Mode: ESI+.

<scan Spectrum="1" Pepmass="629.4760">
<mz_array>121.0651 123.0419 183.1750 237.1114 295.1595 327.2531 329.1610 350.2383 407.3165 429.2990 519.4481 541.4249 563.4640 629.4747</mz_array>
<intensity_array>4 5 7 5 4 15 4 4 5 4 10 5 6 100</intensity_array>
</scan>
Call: Ion formula probably C37H66NaO6+. Elutes at 12.1 min.
Peaks:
121.0651 = C8H9O+
123.0419 = C5H8NaO2+
183.1750 = C12H23O+
237.1114 = C13H17O4+
327.2531 = C19H35O4+
407.3165 = C25H43O4+
429.2990 = C25H42NaO4+
563.4640 = C33H64NaO5+
629.4747 = precursor

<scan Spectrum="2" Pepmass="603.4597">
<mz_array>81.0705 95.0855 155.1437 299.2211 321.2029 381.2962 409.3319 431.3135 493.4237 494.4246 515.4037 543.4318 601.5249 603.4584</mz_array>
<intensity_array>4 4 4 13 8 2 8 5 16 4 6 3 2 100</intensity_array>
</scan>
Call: Ion formula probably C35H64NaO6+. Elutes at 12.1 min.
Peaks:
81.0705 = C6H9+
95.0855 = C7H11+
155.1437 = C10H19O+
299.2211 = C17H31O4+
321.2029 = C17H30NaO4+
409.3319 = C25H45O4+
431.3135 = C25H44NaO4+
603.4584 = precursor

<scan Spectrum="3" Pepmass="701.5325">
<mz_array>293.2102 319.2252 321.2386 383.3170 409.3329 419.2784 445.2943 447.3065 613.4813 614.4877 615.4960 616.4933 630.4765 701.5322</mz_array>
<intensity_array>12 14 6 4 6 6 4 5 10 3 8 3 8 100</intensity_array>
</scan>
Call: Ion formula probably C41H74NaO7+. Elutes at 12.1 min.
Peaks:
293.2102 = C18H29O3+
319.2252 = C18H32NaO3+
383.3170 = C23H43O4+
409.3329 = C25H45O4+
445.2943 = C25H42NaO5+
614.4877 = C37H67NaO5+•
615.4960 = C37H68NaO5+
701.5322 = precursor

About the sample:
Source given for the study: food metagenome
Acquired on: maXis
Preparation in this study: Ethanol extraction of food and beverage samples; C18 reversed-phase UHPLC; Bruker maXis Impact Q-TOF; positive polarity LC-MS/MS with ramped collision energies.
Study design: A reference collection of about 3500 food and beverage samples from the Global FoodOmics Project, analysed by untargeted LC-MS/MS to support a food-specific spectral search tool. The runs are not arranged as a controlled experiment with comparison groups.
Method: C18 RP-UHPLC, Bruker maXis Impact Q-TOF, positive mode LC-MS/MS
Material: food and beverage
Extract: ethanol
Study: Global Foodomics dataset 3500
